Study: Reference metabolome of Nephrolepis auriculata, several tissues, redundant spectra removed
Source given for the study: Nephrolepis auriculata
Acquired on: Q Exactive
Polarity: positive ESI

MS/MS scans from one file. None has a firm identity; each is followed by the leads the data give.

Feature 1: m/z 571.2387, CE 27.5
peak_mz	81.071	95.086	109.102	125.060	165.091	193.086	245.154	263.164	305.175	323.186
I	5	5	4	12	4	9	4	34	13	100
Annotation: Ion formula probably C27H39O13+. Confidence 0.83.
Peak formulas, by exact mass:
  81.071 C6H9+
  95.086 C7H11+
  109.102 C8H13+
  125.060 C7H9O2+
  165.091 C10H13O2+
  193.086 C11H13O3+
  263.164 C16H23O3+
  323.186 C18H27O5+

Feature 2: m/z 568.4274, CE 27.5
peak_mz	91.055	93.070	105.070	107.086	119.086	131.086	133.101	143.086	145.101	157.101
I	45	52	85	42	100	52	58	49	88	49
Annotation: Low-mass fragments fit 157.101 C12H13+, 145.101 C11H13+, 143.086 C11H11+, 133.101 C10H13+, 131.086 C10H11+, 119.086 C9H11+, 107.086 C8H11+, 105.070 C8H9+, 93.070 C7H9+, 91.055 C7H7+. Possible markers: 91.055 (benzyl or tropylium).

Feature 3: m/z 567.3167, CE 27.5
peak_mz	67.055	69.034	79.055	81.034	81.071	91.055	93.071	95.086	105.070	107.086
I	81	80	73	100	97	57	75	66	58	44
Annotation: Ion formula probably C30H47O10+. Confidence 0.81.
Peak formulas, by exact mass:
  67.055 C5H7+
  69.034 C4H5O+
  79.055 C6H7+
  81.034 C5H5O+
  81.071 C6H9+
  91.055 C7H7+
  93.071 C7H9+
  95.086 C7H11+
  105.070 C8H9+
  107.086 C8H11+

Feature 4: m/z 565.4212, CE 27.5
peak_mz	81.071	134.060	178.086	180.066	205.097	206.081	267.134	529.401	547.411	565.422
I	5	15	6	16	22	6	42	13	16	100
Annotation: Ion formula probably C32H57N2O6+. Confidence 0.69.
Peak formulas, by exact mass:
  81.071 C6H9+
  134.060 C8H8NO+
  178.086 C10H12NO2+
  180.066 C9H10NO3+
  205.097 C11H13N2O2+
  206.081 C11H12NO3+
  267.134 C13H19N2O4+
  529.401 C32H53N2O4+ (loss of 2 H2O)
  547.411 C32H55N2O5+ (loss of H2O)
  565.422 precursor

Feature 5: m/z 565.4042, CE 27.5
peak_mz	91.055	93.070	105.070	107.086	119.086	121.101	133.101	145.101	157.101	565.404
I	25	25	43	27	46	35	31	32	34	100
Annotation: Tentatively CC(C#CC1=C(C)CC(O)CC1(C)C)=CC=CC(C)=CC=CC=C(C)C=CC=C(C)C#CC1C(C)=CC(O)CC1(C)C or a related isomer (C40H52O2, [M+H]+). Class: Prenol lipids. Confidence 0.51.
Peak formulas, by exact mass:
  91.055 C7H7+
  93.070 C7H9+
  105.070 C8H9+
  107.086 C8H11+
  119.086 C9H11+
  121.101 C9H13+
  133.101 C10H13+
  145.101 C11H13+
  157.101 C12H13+
  565.404 precursor
Candidates, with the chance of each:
  0.05 violaxanthin, CC(C=CC=C(C)C=CC12OC1(C)CC(O)CC2(C)C)=CC=CC=C(C)C=CC=C(C)C=CC12OC1(C)CC(O)CC2(C)C as [M+H-2H2O]+
  0.05 CC(C#CC1=C(C)CC(O)CC1(C)C)=CC=CC(C)=CC=CC=C(C)C=CC=C(C)C#CC1C(C)=CC(O)CC1(C)C as [M+H]+
  0.90 none of these

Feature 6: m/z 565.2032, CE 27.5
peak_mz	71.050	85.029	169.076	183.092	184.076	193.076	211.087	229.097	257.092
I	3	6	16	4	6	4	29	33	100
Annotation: Tentative formulas, best first: C26H33N2O12+ (81% of fragment height). If C26H33N2O12+: assigned ions: 257.092 C14H13N2O3+, 229.097 C13H13N2O2+, 211.087 C13H11N2O+, 184.076 C12H10NO+, 183.092 C12H11N2+, 169.076 C11H9N2+, 85.029 C4H5O2+.

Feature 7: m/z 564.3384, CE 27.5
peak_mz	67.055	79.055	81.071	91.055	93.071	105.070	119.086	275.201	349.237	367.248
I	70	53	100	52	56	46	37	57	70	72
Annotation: A weak lead: MGMG 18:3;O2, C27H46O11, [M+NH4]+. Confidence 0.50.
Peak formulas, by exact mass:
  67.055 C5H7+
  79.055 C6H7+
  81.071 C6H9+
  91.055 C7H7+
  93.071 C7H9+
  105.070 C8H9+
  119.086 C9H11+
  275.201 C18H27O2+
  367.248 C21H35O5+

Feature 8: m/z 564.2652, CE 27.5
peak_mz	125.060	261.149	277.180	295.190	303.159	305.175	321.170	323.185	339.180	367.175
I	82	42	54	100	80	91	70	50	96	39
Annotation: Ion formula probably C25H42NO13+. Confidence 0.81.
Peak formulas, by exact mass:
  125.060 C7H9O2+
  261.149 C16H21O3+
  277.180 C17H25O3+
  295.190 C17H27O4+
  303.159 C18H23O4+
  305.175 C18H25O4+
  321.170 C18H25O5+
  339.180 C18H27O6+

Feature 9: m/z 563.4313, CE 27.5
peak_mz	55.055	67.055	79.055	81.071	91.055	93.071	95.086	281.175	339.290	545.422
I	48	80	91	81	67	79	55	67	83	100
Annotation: Likely formula C34H58O6 ([M+H]+, ion C34H59O6+). Confidence 0.77.
Peak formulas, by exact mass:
  55.055 C4H7+
  67.055 C5H7+
  79.055 C6H7+
  81.071 C6H9+
  91.055 C7H7+
  93.071 C7H9+
  95.086 C7H11+
  281.175 C16H25O4+
  339.290 C21H39O3+
  545.422 C34H57O5+ (loss of H2O)

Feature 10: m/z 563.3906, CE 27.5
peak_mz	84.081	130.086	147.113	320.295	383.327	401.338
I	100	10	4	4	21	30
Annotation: Losses from the precursor: C6H10O5 to 401.338. Tentative formulas, best first: C28H55N2O9+ (71% of fragment height). If C28H55N2O9+: peaks explained: 401.338 C22H45N2O4+, 383.327 C22H43N2O3+, 130.086 C6H12NO2+, 84.081 C5H10N+.

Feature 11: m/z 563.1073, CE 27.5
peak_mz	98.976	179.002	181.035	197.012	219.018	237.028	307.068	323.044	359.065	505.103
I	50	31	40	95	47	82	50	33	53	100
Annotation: No annotation.

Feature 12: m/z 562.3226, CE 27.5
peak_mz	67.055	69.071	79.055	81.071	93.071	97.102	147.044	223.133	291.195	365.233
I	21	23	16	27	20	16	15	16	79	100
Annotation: Likely formula C27H44O11 ([M+NH4]+, ion C27H48NO11+). Confidence 0.87.
Peak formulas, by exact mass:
  67.055 C5H7+
  69.071 C5H9+
  79.055 C6H7+
  81.071 C6H9+
  93.071 C7H9+
  97.102 C7H13+
  147.044 C9H7O2+
  223.133 C13H19O3+
  365.233 C21H33O5+

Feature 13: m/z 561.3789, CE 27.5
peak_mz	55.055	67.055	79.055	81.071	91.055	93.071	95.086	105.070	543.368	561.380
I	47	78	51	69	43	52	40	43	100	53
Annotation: Likely formula C33H52O7 ([M+H]+, ion C33H53O7+). Confidence 0.75.
Peak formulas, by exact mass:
  55.055 C4H7+
  67.055 C5H7+
  79.055 C6H7+
  81.071 C6H9+
  91.055 C7H7+
  93.071 C7H9+
  95.086 C7H11+
  105.070 C8H9+
  543.368 C33H51O6+ (loss of H2O)
  561.380 precursor

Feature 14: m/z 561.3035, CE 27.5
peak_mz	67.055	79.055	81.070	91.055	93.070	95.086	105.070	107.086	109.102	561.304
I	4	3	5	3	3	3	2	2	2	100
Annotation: Low-mass fragments fit 109.102 C8H13+, 107.086 C8H11+, 105.070 C8H9+, 93.070 C7H9+, 91.055 C7H7+, 81.070 C6H9+. Possible markers: 91.055 (benzyl or tropylium).

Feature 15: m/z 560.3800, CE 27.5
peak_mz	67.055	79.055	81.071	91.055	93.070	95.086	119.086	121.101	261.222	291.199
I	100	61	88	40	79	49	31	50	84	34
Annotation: Low-mass fragments fit 121.101 C9H13+, 119.086 C9H11+, 95.086 C7H11+, 93.070 C7H9+, 91.055 C7H7+, 81.071 C6H9+. Possible markers: 91.055 (benzyl or tropylium).

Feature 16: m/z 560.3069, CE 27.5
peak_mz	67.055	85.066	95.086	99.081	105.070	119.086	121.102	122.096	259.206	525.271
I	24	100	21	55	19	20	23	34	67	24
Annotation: Ion formula probably C27H46NO11+. This spectrum alone may not be enough to confirm it. Confidence 0.70.
Peak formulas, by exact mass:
  67.055 C5H7+
  85.066 C5H9O+
  95.086 C7H11+
  99.081 C6H11O+
  105.070 C8H9+
  119.086 C9H11+
  121.102 C9H13+
  259.206 C18H27O+
  525.271 C27H41O10+ (loss of H2O + NH3)

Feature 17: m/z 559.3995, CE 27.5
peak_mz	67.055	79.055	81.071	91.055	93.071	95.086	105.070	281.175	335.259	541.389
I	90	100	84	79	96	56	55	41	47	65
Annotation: Ion formula probably C34H55O6+. Confidence 0.81.
Peak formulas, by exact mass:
  67.055 C5H7+
  79.055 C6H7+
  81.071 C6H9+
  91.055 C7H7+
  93.071 C7H9+
  95.086 C7H11+
  105.070 C8H9+
  281.175 C16H25O4+
  335.259 C21H35O3+
  541.389 C34H53O5+ (loss of H2O)

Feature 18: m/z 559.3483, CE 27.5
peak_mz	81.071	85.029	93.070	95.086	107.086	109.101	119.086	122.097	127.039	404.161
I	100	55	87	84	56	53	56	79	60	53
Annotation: Low-mass fragments fit 127.039 C6H7O3+, 122.097 C8H12N+, 119.086 C9H11+, 109.101 C8H13+, 107.086 C8H11+, 95.086 C7H11+, 93.070 C7H9+, 85.029 C4H5O2+.

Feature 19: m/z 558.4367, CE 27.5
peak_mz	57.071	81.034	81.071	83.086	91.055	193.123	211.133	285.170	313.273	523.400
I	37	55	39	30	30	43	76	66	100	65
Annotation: The ion is C31H60NO7+. Confidence 0.98.
Peak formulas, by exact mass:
  57.071 C4H9+
  81.034 C5H5O+
  81.071 C6H9+
  83.086 C6H11+
  91.055 C7H7+
  193.123 C12H17O2+
  211.133 C12H19O3+
  285.170 C15H25O5+
  523.400 C31H55O6+ (loss of H2O + NH3)

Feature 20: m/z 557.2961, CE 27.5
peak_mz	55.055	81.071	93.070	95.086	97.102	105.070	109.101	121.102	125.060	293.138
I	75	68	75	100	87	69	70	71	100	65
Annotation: Ion formula probably C28H45O11+. Confidence 0.59.
Peak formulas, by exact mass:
  55.055 C4H7+
  81.071 C6H9+
  93.070 C7H9+
  95.086 C7H11+
  97.102 C7H13+
  105.070 C8H9+
  109.101 C8H13+
  121.102 C9H13+
  125.060 C7H9O2+
  293.138 C16H21O5+

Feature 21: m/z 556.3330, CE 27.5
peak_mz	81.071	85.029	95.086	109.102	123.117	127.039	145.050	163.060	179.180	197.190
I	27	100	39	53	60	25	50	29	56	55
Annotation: Tentatively CC(CCC1C(C)CC(OC2OC(CO)C(O)C(O)C2O)CC1(C)C)OC1OC(CO)C(O)C(O)C1O or a related isomer (C25H46O12, [M+NH4]+). Confidence 0.51.
Peak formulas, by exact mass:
  81.071 C6H9+
  85.029 C4H5O2+
  95.086 C7H11+
  109.102 C8H13+
  123.117 C9H15+
  127.039 C6H7O3+
  145.050 C6H9O4+
  163.060 C6H11O5+
  179.180 C13H23+
  197.190 C13H25O+

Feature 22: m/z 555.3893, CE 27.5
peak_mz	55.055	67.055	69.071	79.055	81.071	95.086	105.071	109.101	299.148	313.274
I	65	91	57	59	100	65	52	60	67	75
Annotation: Ion formula probably C31H55O8+.
Peak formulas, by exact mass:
  55.055 C4H7+
  67.055 C5H7+
  69.071 C5H9+
  79.055 C6H7+
  81.071 C6H9+
  95.086 C7H11+
  105.071 C8H9+
  109.101 C8H13+
  313.274 C19H37O3+

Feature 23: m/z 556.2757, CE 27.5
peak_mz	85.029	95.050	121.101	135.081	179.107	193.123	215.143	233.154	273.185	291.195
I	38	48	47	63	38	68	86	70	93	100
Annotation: Ion formula probably C27H42NO11+. Confidence 0.59.
Peak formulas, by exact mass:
  85.029 C4H5O2+
  95.050 C6H7O+
  121.101 C9H13+
  135.081 C9H11O+
  179.107 C11H15O2+
  193.123 C12H17O2+
  215.143 C15H19O+
  233.154 C15H21O2+
  273.185 C18H25O2+

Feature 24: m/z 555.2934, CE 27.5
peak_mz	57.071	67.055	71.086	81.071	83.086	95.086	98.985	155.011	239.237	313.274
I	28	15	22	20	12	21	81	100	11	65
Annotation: Likely the lipid LPI 16:0 (C25H49O12P, [M+H-H2O]+). Confidence 0.81.
Peak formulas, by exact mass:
  57.071 C4H9+
  67.055 C5H7+
  71.086 C5H11+
  81.071 C6H9+
  83.086 C6H11+
  95.086 C7H11+
  98.985 H4O4P+
  155.011 C3H8O5P+
  239.237 C16H31O+
  313.274 C19H37O3+

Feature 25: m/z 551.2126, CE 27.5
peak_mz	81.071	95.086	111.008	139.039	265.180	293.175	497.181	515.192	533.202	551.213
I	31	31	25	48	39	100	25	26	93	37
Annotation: Likely formula C27H34O12 ([M+H]+, ion C27H35O12+). Confidence 0.77.
Peak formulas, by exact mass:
  81.071 C6H9+
  95.086 C7H11+
  111.008 C5H3O3+
  139.039 C7H7O3+
  265.180 C16H25O3+
  293.175 C17H25O4+
  497.181 C27H29O9+ (loss of 3 H2O)
  515.192 C27H31O10+ (loss of 2 H2O)
  551.213 precursor

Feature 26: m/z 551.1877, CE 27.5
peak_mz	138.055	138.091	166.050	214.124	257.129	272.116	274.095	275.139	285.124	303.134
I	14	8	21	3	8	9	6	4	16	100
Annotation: Low-mass fragments fit 166.050 C8H8NO3+, 138.091 C8H12NO+, 138.055 C7H8NO2+.

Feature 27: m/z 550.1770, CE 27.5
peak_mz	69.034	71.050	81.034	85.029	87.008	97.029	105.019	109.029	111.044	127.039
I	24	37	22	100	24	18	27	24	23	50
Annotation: Likely formula C22H28O15 ([M+NH4]+, ion C22H32NO15+). Confidence 0.78.
Peak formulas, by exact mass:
  69.034 C4H5O+
  71.050 C4H7O+
  81.034 C5H5O+
  85.029 C4H5O2+
  87.008 C3H3O3+
  97.029 C5H5O2+
  105.019 C3H5O4+
  109.029 C6H5O2+
  111.044 C6H7O2+
  127.039 C6H7O3+

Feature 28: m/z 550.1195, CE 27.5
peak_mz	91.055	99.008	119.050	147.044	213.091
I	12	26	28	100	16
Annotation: Low-mass fragments fit 99.008 C4H3O3+, 91.055 C7H7+.

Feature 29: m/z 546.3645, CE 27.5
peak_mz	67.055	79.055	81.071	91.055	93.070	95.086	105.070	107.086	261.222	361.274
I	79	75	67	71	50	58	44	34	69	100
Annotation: Low-mass fragments fit 107.086 C8H11+, 105.070 C8H9+, 95.086 C7H11+, 93.070 C7H9+, 91.055 C7H7+. Possible markers: 91.055 (benzyl or tropylium).

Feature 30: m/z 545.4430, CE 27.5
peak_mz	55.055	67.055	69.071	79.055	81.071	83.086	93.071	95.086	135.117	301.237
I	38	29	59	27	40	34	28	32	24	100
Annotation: Low-mass fragments fit 135.117 C10H15+, 95.086 C7H11+, 93.071 C7H9+, 83.086 C6H11+.

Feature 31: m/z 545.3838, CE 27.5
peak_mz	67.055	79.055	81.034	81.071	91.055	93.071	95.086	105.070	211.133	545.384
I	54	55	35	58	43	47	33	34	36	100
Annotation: Low-mass fragments fit 105.070 C8H9+, 95.086 C7H11+, 93.071 C7H9+, 91.055 C7H7+, 81.034 C5H5O+, 79.055 C6H7+. Possible markers: 91.055 (benzyl or tropylium).

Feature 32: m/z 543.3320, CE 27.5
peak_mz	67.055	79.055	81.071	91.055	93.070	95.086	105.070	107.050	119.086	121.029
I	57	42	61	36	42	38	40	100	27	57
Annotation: Ion formula probably C32H47O7+. Confidence 0.63.
Peak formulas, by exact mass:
  67.055 C5H7+
  79.055 C6H7+
  81.071 C6H9+
  91.055 C7H7+
  93.070 C7H9+
  95.086 C7H11+
  105.070 C8H9+
  107.050 C7H7O+
  119.086 C9H11+
  121.029 C7H5O2+

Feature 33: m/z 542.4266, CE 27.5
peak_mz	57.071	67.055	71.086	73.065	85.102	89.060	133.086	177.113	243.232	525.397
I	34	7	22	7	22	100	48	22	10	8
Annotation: Tentatively CCCCCCCCCCCOCCOCCOCCOCCOCCOCCOCCOCCO or a related isomer (C27H56O9, [M+NH4]+). Class: Organooxygen compounds. Confidence 0.51.
Peak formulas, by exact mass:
  57.071 C4H9+
  67.055 C5H7+
  71.086 C5H11+
  73.065 C4H9O+
  85.102 C6H13+
  89.060 C4H9O2+
  133.086 C6H13O3+
  177.113 C8H17O4+
  243.232 C15H31O2+
Candidates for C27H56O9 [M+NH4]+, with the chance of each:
  0.42 CCCCCCCCCCCOCCOCCOCCOCCOCCOCCOCCOCCO
  0.58 none of these

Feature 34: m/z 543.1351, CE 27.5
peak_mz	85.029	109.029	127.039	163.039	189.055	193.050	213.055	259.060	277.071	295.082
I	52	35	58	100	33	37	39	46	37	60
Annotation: Ion formula probably C23H27O15+. Confidence 0.61.
Peak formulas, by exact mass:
  85.029 C4H5O2+
  109.029 C6H5O2+
  127.039 C6H7O3+
  163.039 C9H7O3+
  189.055 C11H9O3+
  193.050 C10H9O4+
  213.055 C13H9O3+
  277.071 C14H13O6+
  295.082 C14H15O7+
